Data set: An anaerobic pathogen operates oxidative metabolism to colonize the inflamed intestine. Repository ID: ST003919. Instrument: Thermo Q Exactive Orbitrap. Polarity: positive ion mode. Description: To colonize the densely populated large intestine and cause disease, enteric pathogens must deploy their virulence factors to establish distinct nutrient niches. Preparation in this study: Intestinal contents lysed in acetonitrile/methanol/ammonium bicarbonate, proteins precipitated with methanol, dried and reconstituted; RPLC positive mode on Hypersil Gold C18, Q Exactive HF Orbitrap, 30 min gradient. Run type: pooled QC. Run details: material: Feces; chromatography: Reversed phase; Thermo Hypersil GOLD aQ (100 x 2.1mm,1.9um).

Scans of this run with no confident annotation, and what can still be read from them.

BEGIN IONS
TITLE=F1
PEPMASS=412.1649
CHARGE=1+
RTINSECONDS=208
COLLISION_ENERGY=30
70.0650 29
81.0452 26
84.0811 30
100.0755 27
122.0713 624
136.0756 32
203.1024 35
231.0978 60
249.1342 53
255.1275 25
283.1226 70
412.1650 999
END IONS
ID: Neutral losses: C5H7NO3 to 283.1226. Low-mass fragments fit 136.0756 C8H10NO+, 122.0713 C6H8N3+. Tentative formulas, best first: C17H26N5O5S+ 0.47.

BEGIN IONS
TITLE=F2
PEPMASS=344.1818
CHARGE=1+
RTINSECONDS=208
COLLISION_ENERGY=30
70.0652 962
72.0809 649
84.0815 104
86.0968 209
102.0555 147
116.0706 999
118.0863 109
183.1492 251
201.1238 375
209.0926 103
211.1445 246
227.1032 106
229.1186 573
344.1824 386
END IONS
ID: [M+H]+ of C15H25N3O6; a weak lead is Glu-Val-Pro, CC(C)C(NC(=O)C(N)CCC(=O)O)C(=O)N1CCCC1C(=O)O or something close to it. Class: Carboxylic acids and derivatives. Confidence 0.57.
Possible structures for C15H25N3O6 [M+H]+ (probability): Glu-Val-Pro, CC(C)C(NC(=O)C(N)CCC(=O)O)C(=O)N1CCCC1C(=O)O (0.57) | Val-Glu-Pro, CC(C)C(N)C(=O)NC(CCC(=O)O)C(=O)N1CCCC1C(=O)O (0.04) | Pro-Glu-Val, CC(C)C(NC(=O)C(CCC(=O)O)NC(=O)C1CCCN1)C(=O)O (0.04) | not listed (0.35)
Peaks: 70.0652 C4H8N+ | 72.0809 C4H10N+ | 84.0815 C5H10N+ | 86.0968 C5H12N+ | 102.0555 C4H8NO2+ | 116.0706 C5H10NO2+ | 118.0863 C5H12NO2+ | 183.1492 C10H19N2O+ | 201.1238 C9H17N2O3+ | 209.0926 C10H13N2O3+ | 211.1445 C11H19N2O2+ | 227.1032 C10H15N2O4+ | 229.1186 C10H17N2O4+ | 344.1824 C15H26N3O6+ precursor

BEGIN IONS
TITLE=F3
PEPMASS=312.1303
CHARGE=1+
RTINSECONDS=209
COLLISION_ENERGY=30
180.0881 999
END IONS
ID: Likely N2,N2-Dimethylguanosine, CN(C)c1nc2c(ncn2C2OC(CO)C(O)C2O)c(=O)[nH]1 or a close isomer (C12H17N5O5, [M+H]+). Class: Purine nucleosides. A better scan would help confirm this. Confidence 0.70.
Possible structures for C12H17N5O5 [M+H]+ (probability): N2,N2-Dimethylguanosine, CN(C)c1nc2c(ncn2C2OC(CO)C(O)C2O)c(=O)[nH]1 (0.34) | not listed (0.66)
Peaks: 180.0881 C7H10N5O+

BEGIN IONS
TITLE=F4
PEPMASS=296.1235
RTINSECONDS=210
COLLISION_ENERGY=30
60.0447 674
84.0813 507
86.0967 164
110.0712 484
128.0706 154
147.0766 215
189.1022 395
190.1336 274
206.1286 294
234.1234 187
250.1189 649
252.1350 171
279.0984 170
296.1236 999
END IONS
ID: Neutral losses: CH2O2 to 250.1189. Tentative formulas, best first: C13H18N3O5+ 0.76. Top candidate: [M+H]+ of C13H17N3O5. If C13H18N3O5+: main product ions: 279.0984 C13H15N2O5+, 252.1350 C12H18N3O3+, 250.1189 C12H16N3O3+, 234.1234 C12H16N3O2+, 206.1286 C11H16N3O+, 190.1336 C11H16N3+, 189.1022 C11H13N2O+, 147.0766 C5H11N2O3+, 128.0706 C6H10NO2+, 110.0712 C5H8N3+, 86.0967 C5H12N+, 84.0813 C5H10N+, 60.0447 C2H6NO+.

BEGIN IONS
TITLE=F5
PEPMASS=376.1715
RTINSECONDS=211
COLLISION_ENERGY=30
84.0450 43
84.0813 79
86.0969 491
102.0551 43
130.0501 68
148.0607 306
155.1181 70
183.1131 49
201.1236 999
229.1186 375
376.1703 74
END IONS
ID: [M+H]+ of C15H25N3O8; a weak lead is Asp-Leu-Glu, CC(C)CC(NC(=O)C(N)CC(=O)O)C(=O)NC(CCC(=O)O)C(=O)O or something close to it. Confidence 0.52.
Possible structures for C15H25N3O8 [M+H]+ (probability): Asp-Ile-Glu, CCC(C)C(NC(=O)C(N)CC(=O)O)C(=O)NC(CCC(=O)O)C(=O)O (0.11) | Asp-Leu-Glu, CC(C)CC(NC(=O)C(N)CC(=O)O)C(=O)NC(CCC(=O)O)C(=O)O (0.09) | CC(C)CC(NC(=O)CC(N)C(=O)O)C(=O)NC(CCC(=O)O)C(=O)O (in silico) (0.04) | not listed (0.76)
Peaks: 84.0450 C4H6NO+ | 84.0813 C5H10N+ | 86.0969 C5H12N+ | 102.0551 C4H8NO2+ | 130.0501 C5H8NO3+ | 148.0607 C5H10NO4+ | 155.1181 C8H15N2O+ | 183.1131 C9H15N2O2+ | 201.1236 C9H17N2O3+ | 229.1186 C10H17N2O4+ | 376.1703 C15H26N3O8+ precursor

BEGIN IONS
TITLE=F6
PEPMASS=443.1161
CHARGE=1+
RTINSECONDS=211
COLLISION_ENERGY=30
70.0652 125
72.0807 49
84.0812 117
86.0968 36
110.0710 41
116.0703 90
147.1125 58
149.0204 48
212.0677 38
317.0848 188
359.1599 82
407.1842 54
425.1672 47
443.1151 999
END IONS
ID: Low-mass fragments fit 147.1125 C6H15N2O2+, 116.0703 C5H10NO2+, 110.0710 C5H8N3+, 86.0968 C5H12N+, 84.0812 C5H10N+, 72.0807 C4H10N+, 70.0652 C4H8N+.

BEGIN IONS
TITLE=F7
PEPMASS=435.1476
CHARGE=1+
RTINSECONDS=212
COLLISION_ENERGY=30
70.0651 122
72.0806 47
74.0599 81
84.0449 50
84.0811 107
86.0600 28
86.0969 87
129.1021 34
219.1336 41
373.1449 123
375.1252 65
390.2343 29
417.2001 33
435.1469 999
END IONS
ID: Low-mass fragments fit 129.1021 C6H13N2O+, 86.0969 C5H12N+, 86.0600 C4H8NO+, 84.0811 C5H10N+, 84.0449 C4H6NO+, 74.0599 C3H8NO+, 72.0806 C4H10N+, 70.0651 C4H8N+.

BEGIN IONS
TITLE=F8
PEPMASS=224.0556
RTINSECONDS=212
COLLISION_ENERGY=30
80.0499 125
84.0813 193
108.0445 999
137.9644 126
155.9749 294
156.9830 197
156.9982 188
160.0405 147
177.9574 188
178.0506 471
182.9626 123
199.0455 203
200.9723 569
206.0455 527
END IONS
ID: Best ion formula, uncertain: C10H10NO5+. The call may need more than this one scan.
